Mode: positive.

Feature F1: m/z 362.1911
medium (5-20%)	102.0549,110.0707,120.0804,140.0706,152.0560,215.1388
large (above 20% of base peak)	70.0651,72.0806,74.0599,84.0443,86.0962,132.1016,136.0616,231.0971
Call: Tentatively Ile-Glu-Thr, CCC(C)C(N)C(=O)NC(CCC(=O)O)C(=O)NC(C(=O)O)C(C)O or a related isomer (C15H27N3O7, [M+H]+). Likely class: Polypeptides. Retention 1.2 min.
Candidates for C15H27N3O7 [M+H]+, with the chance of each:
  Ile-Glu-Thr, CCC(C)C(N)C(=O)NC(CCC(=O)O)C(=O)NC(C(=O)O)C(C)O, p=0.42
  Leu-Glu-Thr, CC(C)CC(N)C(=O)NC(CCC(=O)O)C(=O)NC(C(=O)O)C(C)O, p=0.07
  not listed, p=0.51
Annotated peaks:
  m/z 231.0971 C9H15N2O5+
  m/z 215.1388 C10H19N2O3+
  m/z 152.0560 C4H10NO5+
  m/z 140.0706 C7H10NO2+
  m/z 132.1016 C6H14NO2+
  m/z 120.0804 C8H10N+
  m/z 110.0707 C5H8N3+
  m/z 102.0549 C4H8NO2+
  m/z 86.0962 C5H12N+
  m/z 84.0443 C4H6NO+
  m/z 74.0599 C3H8NO+
  m/z 72.0806 C4H10N+
  m/z 70.0651 C4H8N+

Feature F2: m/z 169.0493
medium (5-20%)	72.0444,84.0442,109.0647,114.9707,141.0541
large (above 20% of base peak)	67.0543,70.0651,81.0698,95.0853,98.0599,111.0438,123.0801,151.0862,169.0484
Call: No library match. No formula scored well. Precursor loses CO to 141.0541. Low-mass fragments fit 141.0541 C7H9O3+, 111.0438 C6H7O2+, 109.0647 C7H9O+, 81.0698 C6H9+, 67.0543 C5H7+. Retention 1.2 min.

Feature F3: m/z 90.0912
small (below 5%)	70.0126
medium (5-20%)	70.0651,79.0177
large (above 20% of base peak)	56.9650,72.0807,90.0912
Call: Tentatively Dimethylethanolamine, CN(C)CCO or a related isomer (C4H11NO, [M+H]+). Likely class: Organonitrogen compounds. Retention 1.3 min.
Candidates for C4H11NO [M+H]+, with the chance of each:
  Dimethylethanolamine, CN(C)CCO, p=0.49
  not listed, p=0.51
Annotated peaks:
  m/z 90.0912 precursor
  m/z 72.0807 C4H10N+ (loss of H2O)

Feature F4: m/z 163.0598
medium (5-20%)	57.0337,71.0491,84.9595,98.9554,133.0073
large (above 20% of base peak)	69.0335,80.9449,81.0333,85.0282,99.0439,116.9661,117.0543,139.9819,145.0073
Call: Ion formula C6H11O5+; adduct and structure open. Retention 1.3 min.
Annotated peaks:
  m/z 117.0543 C5H9O3+ (loss of CH2O2)
  m/z 99.0439 C5H7O2+ (loss of CH2O2 + H2O)
  m/z 85.0282 C4H5O2+ (loss of C2H6O3)
  m/z 81.0333 C5H5O+ (loss of CH6O4)
  m/z 71.0491 C4H7O+ (loss of C2H4O4)
  m/z 69.0335 C4H5O+ (loss of C2H6O4)
  m/z 57.0337 C3H5O+

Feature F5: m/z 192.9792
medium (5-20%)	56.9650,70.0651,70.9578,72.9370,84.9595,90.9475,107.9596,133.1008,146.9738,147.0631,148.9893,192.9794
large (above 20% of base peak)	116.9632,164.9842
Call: Likely iron adduct ion: FeC4H9O5+. Retention 1.3 min.

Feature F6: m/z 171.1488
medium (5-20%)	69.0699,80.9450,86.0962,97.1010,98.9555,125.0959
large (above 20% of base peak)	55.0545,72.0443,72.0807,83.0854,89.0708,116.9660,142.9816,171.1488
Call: Ion C9H19N2O+, likely [M+H]+ of C9H18N2O; structure open. Retention 1.3 min.
Candidates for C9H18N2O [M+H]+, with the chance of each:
  3-Cyclohexyl-1,1-dimethylurea, CN(C)C(=O)NC1CCCCC1, p=0.16
  not listed, p=0.84
Annotated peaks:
  m/z 171.1488 precursor
  m/z 125.0959 C8H13O+ (loss of CH6N2)
  m/z 97.1010 C7H13+ (loss of C2H6N2O)
  m/z 89.0708 C3H9N2O+ (loss of C6H10)
  m/z 86.0962 C5H12N+ (loss of C4H7NO)
  m/z 83.0854 C6H11+ (loss of C3H8N2O)
  m/z 72.0807 C4H10N+ (loss of C5H9NO)
  m/z 72.0443 C3H6NO+ (loss of C6H13N)
  m/z 69.0699 C5H9+
  m/z 55.0545 C4H7+

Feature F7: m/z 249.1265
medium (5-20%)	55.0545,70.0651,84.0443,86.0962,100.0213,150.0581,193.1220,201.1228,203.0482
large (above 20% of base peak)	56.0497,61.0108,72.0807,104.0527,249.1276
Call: Likely CSCCC(NC(=O)C(N)C(C)C)C(=O)O or a close isomer (C10H20N2O3S, [M+H]+). Likely class: Carboxylic acids and derivatives. Retention 1.3 min.
Candidates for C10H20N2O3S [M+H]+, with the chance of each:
  CSCCC(NC(=O)C(N)C(C)C)C(=O)O, p=0.75
  not listed, p=0.25
Annotated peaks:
  m/z 249.1276 precursor
  m/z 201.1228 C9H17N2O3+ (loss of CH4S)
  m/z 150.0581 C5H12NO2S+ (loss of C5H9NO)
  m/z 104.0527 C4H10NS+
  m/z 100.0213 C4H6NS+
  m/z 86.0962 C5H12N+
  m/z 84.0443 C4H6NO+
  m/z 72.0807 C4H10N+
  m/z 70.0651 C4H8N+
  m/z 61.0108 C2H5S+
  m/z 56.0497 C3H6N+
  m/z 55.0545 C4H7+

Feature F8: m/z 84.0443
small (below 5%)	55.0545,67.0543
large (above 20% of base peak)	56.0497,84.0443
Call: Ion C4H6NO+, likely [M+H]+ of C4H5NO; structure open. Retention 1.3 min.
Annotated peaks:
  m/z 84.0443 precursor
  m/z 56.0497 C3H6N+ (loss of CO)

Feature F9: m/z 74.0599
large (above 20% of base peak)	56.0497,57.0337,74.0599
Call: Ion formula C3H8NO+; adduct and structure open. May be an in-source fragment. Retention 1.4 min.
Annotated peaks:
  m/z 74.0599 precursor
  m/z 57.0337 C3H5O+ (loss of NH3)
  m/z 56.0497 C3H6N+ (loss of H2O)

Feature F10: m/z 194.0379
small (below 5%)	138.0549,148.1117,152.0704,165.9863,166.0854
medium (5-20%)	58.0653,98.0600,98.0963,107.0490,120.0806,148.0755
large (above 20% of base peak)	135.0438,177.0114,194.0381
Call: Likely iron adduct ion: FeC9H14O+. Retention 1.4 min.

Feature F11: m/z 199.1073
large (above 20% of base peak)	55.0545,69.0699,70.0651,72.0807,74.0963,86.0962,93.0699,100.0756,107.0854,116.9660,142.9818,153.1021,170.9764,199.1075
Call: Ion formula probably C9H15N2O3+. Retention 1.4 min.
Candidates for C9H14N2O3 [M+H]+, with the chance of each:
  Metharbital, CCC1(CC)C(=O)NC(=O)N(C)C1=O, p=0.10
  not listed, p=0.90
Annotated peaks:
  m/z 199.1075 precursor
  m/z 153.1021 C8H13N2O+ (loss of CH2O2)
  m/z 107.0854 C8H11+ (loss of CH4N2O3)
  m/z 100.0756 C5H10NO+ (loss of C4H5NO2)
  m/z 93.0699 C7H9+
  m/z 86.0962 C5H12N+
  m/z 74.0963 C4H12N+
  m/z 72.0807 C4H10N+
  m/z 70.0651 C4H8N+
  m/z 69.0699 C5H9+
  m/z 55.0545 C4H7+

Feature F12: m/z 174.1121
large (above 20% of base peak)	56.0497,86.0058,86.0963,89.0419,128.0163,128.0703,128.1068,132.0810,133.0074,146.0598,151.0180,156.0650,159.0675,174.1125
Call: Ion C8H16NO3+, likely [M+H]+ of C8H15NO3; structure open. Retention 1.4 min.

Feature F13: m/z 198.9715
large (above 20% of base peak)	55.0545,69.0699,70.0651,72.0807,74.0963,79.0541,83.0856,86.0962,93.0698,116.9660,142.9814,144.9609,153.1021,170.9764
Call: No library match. No formula scored well. Precursor loses CO to 170.9764. Retention 1.4 min.

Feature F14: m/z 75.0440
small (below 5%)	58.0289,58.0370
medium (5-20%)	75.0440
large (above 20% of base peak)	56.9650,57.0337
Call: Ion C3H7O2+, likely [M+H]+ of C3H6O2; structure open. Retention 1.4 min.
Candidates, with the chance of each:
  propionate, CCC(=O)O as [M+H]+, p=0.21
  Reuterin, O=CCCO as [M+H]+, p=0.13
  Hydroxyacetone, CC(=O)CO as [M+H]+, p=0.11
  Glycerol, OCC(O)CO as [M+H-H2O]+, p=0.05
  not listed, p=0.50
Annotated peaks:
  m/z 75.0440 precursor
  m/z 57.0337 C3H5O+ (loss of H2O)

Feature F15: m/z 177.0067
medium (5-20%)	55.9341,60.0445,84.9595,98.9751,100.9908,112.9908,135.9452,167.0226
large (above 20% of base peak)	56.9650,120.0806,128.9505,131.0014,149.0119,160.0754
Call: Likely calcium adduct ion: CaC4H9O5+. Retention 1.4 min.

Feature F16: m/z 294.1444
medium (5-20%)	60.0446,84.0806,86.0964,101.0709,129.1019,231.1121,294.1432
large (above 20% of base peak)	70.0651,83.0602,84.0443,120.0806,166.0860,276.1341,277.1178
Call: Tentatively Gln-Phe, NC(=O)CCC(N)C(=O)NC(Cc1ccccc1)C(=O)O or a related isomer (C14H19N3O4, [M+H]+). Likely class: Carboxylic acids and derivatives. Retention 1.4 min.
Candidates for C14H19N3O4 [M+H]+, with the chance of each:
  Gln-Phe, NC(=O)CCC(N)C(=O)NC(Cc1ccccc1)C(=O)O, p=0.69
  not listed, p=0.31
Annotated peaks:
  m/z 294.1432 precursor
  m/z 277.1178 C14H17N2O4+ (loss of NH3)
  m/z 276.1341 C14H18N3O3+ (loss of H2O)
  m/z 231.1121 C13H15N2O2+ (loss of CH5NO2)
  m/z 166.0860 C9H12NO2+
  m/z 129.1019 C6H13N2O+
  m/z 120.0806 C8H10N+
  m/z 101.0709 C4H9N2O+
  m/z 86.0964 C5H12N+
  m/z 84.0806 C5H10N+
  m/z 84.0443 C4H6NO+
  m/z 83.0602 C4H7N2+
  m/z 70.0651 C4H8N+
  m/z 60.0446 C2H6NO+

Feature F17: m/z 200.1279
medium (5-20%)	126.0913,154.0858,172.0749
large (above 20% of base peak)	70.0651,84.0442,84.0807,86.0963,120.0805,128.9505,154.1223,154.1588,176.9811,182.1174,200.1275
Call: Ion formula C10H18NO3+; adduct and structure open. This scan alone may not settle the call. Retention 1.5 min.
Annotated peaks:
  m/z 200.1275 precursor
  m/z 182.1174 C10H16NO2+ (loss of H2O)
  m/z 154.1223 C9H16NO+ (loss of CH2O2)
  m/z 154.0858 C8H12NO2+ (loss of C2H6O)
  m/z 126.0913 C7H12NO+ (loss of C3H6O2)
  m/z 120.0805 C8H10N+ (loss of C2H8O3)
  m/z 86.0963 C5H12N+
  m/z 84.0807 C5H10N+
  m/z 84.0442 C4H6NO+
  m/z 70.0651 C4H8N+

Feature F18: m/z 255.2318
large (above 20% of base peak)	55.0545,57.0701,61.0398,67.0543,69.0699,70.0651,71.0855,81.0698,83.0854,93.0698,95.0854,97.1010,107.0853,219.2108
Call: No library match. No formula scored well. Precursor loses 2 H2O to 219.2108. Low-mass fragments fit 97.1010 C7H13+, 95.0854 C7H11+, 83.0854 C6H11+, 81.0698 C6H9+, 71.0855 C5H11+, 69.0699 C5H9+, 67.0543 C5H7+, 57.0701 C4H9+, 55.0545 C4H7+. Retention 1.5 min.

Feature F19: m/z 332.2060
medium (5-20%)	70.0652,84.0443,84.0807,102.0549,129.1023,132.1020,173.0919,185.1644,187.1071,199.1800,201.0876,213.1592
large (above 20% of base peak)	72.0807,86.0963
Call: Ion formula probably C16H30NO6+. Retention 1.5 min.
Annotated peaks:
  m/z 132.1020 C6H14NO2+
  m/z 102.0549 C4H8NO2+
  m/z 86.0963 C5H12N+
  m/z 84.0807 C5H10N+
  m/z 84.0443 C4H6NO+
  m/z 72.0807 C4H10N+
  m/z 70.0652 C4H8N+

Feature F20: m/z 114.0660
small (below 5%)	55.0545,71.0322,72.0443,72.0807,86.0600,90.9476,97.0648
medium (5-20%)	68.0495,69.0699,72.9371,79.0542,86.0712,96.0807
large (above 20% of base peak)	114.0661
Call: Ion formula C4H8N3O+; adduct and structure open. Retention 1.5 min.

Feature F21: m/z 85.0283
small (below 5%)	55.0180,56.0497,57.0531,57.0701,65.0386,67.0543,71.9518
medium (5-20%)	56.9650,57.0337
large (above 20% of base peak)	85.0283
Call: Ion C4H5O2+, likely [M+H]+ of C4H4O2; structure open. Retention 1.5 min.
Annotated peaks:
  m/z 85.0283 precursor
  m/z 57.0337 C3H5O+ (loss of CO)
  m/z 55.0180 C3H3O+ (loss of CH2O)

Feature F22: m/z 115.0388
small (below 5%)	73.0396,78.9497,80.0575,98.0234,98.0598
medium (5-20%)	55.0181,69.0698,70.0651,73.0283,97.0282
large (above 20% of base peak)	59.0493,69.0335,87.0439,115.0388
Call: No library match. No formula scored well. Precursor loses CO to 87.0439, CH2O2 to 69.0335. Low-mass fragments fit 97.0282 C5H5O2+, 87.0439 C4H7O2+, 73.0283 C3H5O2+, 69.0335 C4H5O+, 59.0493 C3H7O+, 55.0181 C3H3O+. Retention 1.5 min.

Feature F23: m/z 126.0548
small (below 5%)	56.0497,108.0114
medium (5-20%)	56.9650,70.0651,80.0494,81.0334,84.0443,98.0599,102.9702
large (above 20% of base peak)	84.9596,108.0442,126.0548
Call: Ion C6H8NO2+, likely [M+H]+ of C6H7NO2; structure open. Retention 1.5 min.

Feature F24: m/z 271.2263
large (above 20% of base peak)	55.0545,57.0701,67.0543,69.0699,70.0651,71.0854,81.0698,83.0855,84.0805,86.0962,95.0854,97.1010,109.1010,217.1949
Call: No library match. No formula scored well. Precursor loses 3 H2O to 217.1949. Low-mass fragments fit 109.1010 C8H13+, 97.1010 C7H13+, 95.0854 C7H11+, 83.0855 C6H11+, 81.0698 C6H9+, 71.0854 C5H11+, 70.0651 C4H8N+, 69.0699 C5H9+, 67.0543 C5H7+, 57.0701 C4H9+, 55.0545 C4H7+. Retention 1.5 min.

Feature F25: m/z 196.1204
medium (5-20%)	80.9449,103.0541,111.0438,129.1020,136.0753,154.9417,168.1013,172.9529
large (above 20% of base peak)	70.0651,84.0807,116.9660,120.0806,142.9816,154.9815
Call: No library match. No formula scored well. Low-mass fragments fit 136.0753 C8H10NO+, 129.1020 C6H13N2O+, 120.0806 C8H10N+. Retention 1.5 min.

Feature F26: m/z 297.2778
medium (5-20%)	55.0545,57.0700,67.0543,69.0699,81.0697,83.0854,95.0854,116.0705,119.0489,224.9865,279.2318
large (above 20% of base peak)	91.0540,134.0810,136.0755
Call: Ion formula C19H37O2+; adduct and structure open. Retention 1.5 min.

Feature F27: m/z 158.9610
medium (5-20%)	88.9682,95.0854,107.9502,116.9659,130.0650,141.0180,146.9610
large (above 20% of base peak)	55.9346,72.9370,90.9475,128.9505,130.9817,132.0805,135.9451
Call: Reads as inorganic or metal-containing ion. Retention 1.6 min.

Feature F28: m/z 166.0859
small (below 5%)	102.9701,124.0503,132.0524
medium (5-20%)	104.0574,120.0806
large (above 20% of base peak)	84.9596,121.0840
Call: Ion formula probably C9H12NO2+. Some main peaks are unassigned, so the spectrum may be mixed. Retention 1.6 min.

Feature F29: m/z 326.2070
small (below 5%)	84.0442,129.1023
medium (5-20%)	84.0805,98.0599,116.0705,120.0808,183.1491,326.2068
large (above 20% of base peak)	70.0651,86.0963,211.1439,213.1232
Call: Tentatively Ile-Pro-Pro, CCC(C)C(N)C(=O)N1CCCC1C(=O)N1CCCC1C(=O)O or a related isomer (C16H27N3O4, [M+H]+). Likely class: Polypeptides. Retention 1.6 min.
Candidates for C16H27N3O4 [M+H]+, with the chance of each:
  Ile-Pro-Pro, CCC(C)C(N)C(=O)N1CCCC1C(=O)N1CCCC1C(=O)O, p=0.57
  Leu-Pro-Pro, CC(C)CC(N)C(=O)N1CCCC1C(=O)N1CCCC1C(=O)O, p=0.13
  not listed, p=0.30
Annotated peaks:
  m/z 326.2068 precursor
  m/z 213.1232 C10H17N2O3+
  m/z 211.1439 C11H19N2O2+
  m/z 183.1491 C10H19N2O+
  m/z 129.1023 C6H13N2O+
  m/z 120.0808 C8H10N+
  m/z 116.0705 C5H10NO2+
  m/z 98.0599 C5H8NO+
  m/z 86.0963 C5H12N+
  m/z 84.0805 C5H10N+
  m/z 70.0651 C4H8N+

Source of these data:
Organism: Mus musculus
Mass spectrometer: Q Exactive
Stomach position: left
Material: stomach tissue
Time: 89 days
Health: Chagas disease (infected)
Method: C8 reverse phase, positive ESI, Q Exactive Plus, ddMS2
Title: Mice GIMap Stomach Positive
